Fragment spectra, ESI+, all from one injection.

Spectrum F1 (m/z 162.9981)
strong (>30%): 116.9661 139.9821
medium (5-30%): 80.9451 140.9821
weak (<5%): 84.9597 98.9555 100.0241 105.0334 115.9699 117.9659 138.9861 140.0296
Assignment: Likely inorganic or metal-containing ion. (p = 0.80). RT 156 s.

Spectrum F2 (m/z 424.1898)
strong (>30%): 84.0809 [C5H10N+] 125.1073 [C7H13N2+] 156.0114 [C6H6NO2S+] 406.1793 [C20H28N3O4S+ loss of H2O] 424.1880 [C20H30N3O5S+ precursor]
medium (5-30%): 70.0655 [C4H8N+] 72.0811 [C4H10N+] 86.0965 [C5H12N+] 106.0649 [C7H8N+] 116.0705 [C5H10NO2+] 120.0807 [C8H10N+] 136.0757 [C8H10NO+] 140.0166 [C6H6NOS+] 162.0913 [C10H12NO+] 192.1380 [C12H18NO+] 233.1410 [C14H19NO2+•] 241.1009 250.1670 [C14H22N2O2+•]
Assignment: C20H30N3O5S+; most likely C20H29N3O5S as [M+H]+. No structure assigned. (p = 0.80). RT 172 s.
Ranked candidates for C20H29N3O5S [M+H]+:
- CC(C)(O)CN(CC(O)C(N)Cc1ccccc1O)S(=O)(=O)c1ccc(N)cc1 (in silico) 0.11
- other 0.89

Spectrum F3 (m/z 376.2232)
strong (>30%): 233.1648 [C14H21N2O+ loss of C6H9NO3] 376.2240 [C20H30N3O4+ precursor]
medium (5-30%): 70.0655 [C4H8N+] 72.0810 [C4H10N+] 84.0810 [C5H10N+] 86.0965 [C5H12N+] 98.0600 [C5H8NO+] 116.0706 [C5H10NO2+] 120.0808 [C8H10N+] 121.1012 [C9H13+] 124.0755 [C7H10NO+] 148.0757 [C9H10NO+] 150.0914 [C9H12NO+] 206.1540 [C13H20NO+ loss of C7H10N2O3] 234.1685 238.1444 [C13H20NO3+ loss of C7H10N2O] 261.1591 [C15H21N2O2+ loss of C5H9NO2] 279.1707 [C15H23N2O3+ loss of C5H7NO]
Assignment: C20H30N3O4+; most likely C20H29N3O4 as [M+H]+. No structure assigned. (p = 0.82). RT 167 s.
Ranked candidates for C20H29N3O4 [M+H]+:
- Phe-Ile-Pro, CCC(C)C(NC(=O)C(N)Cc1ccccc1)C(=O)N1CCCC1C(=O)O 0.05
- Leu-Phe-Pro, CC(C)CC(N)C(=O)NC(Cc1ccccc1)C(=O)N1CCCC1C(=O)O 0.04
- Phe-Leu-Pro, CC(C)CC(NC(=O)C(N)Cc1ccccc1)C(=O)N1CCCC1C(=O)O 0.04
- Ile-Phe-Pro, CCC(C)C(N)C(=O)NC(Cc1ccccc1)C(=O)N1CCCC1C(=O)O 0.04
- other 0.83

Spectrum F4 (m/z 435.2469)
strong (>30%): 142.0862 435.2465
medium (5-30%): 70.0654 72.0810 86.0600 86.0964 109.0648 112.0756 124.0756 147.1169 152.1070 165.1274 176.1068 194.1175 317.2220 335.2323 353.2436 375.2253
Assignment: Precursor loses C2H4O2 to 375.2253. Small ions: 165.1274 C11H17O+, 152.1070 C9H14NO+, 147.1169 C11H15+, 142.0862 C7H12NO2+, 124.0756 C7H10NO+, 112.0756 C6H10NO+, 109.0648 C7H9O+, 86.0964 C5H12N+, 86.0600 C4H8NO+, 72.0810 C4H10N+, 70.0654 C4H8N+. Commonly read as 86.0964 (leucine or isoleucine immonium), 70.0654 (proline immonium), though other structures fit. No formula scored well. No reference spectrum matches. RT 165 s.

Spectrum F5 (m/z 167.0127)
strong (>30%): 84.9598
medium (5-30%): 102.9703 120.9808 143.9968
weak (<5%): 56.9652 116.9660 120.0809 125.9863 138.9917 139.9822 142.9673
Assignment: Likely inorganic or metal-containing ion. (p = 0.80). RT 168 s.

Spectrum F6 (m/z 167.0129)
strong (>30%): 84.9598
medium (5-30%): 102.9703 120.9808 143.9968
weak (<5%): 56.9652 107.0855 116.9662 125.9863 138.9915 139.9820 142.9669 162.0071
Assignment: Likely inorganic or metal-containing ion. (p = 0.80). RT 152 s.

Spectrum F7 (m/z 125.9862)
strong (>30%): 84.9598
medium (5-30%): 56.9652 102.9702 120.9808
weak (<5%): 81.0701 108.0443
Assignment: Likely calcium adduct ion: CaC3H4NO2+. (p = 0.65). RT 147 s.

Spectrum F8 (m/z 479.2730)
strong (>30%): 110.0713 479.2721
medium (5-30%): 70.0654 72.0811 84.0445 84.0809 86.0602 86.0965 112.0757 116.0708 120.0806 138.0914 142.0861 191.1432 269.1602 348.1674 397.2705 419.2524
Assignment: Precursor loses C2H4O2 to 419.2524. Small ions: 138.0914 C8H12NO+, 120.0806 C8H10N+, 116.0708 C5H10NO2+, 112.0757 C6H10NO+, 110.0713 C5H8N3+, 86.0965 C5H12N+, 86.0602 C4H8NO+, 84.0809 C5H10N+, 84.0445 C4H6NO+, 72.0811 C4H10N+, 70.0654 C4H8N+. Commonly read as 110.0713 (histidine immonium), 86.0965 (leucine or isoleucine immonium), 84.0809 (lysine or pipecolate immonium), though other structures fit. No formula scored well. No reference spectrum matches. RT 168 s.

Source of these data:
Organism: Homo sapiens
Acquired on: Q Exactive
Method: C18 RP UHPLC positive, Q Exactive
Material: stool
Treatment: stored dry (no buffer)
Project: Neurogerm Core buffer-stored samples.
Keywords: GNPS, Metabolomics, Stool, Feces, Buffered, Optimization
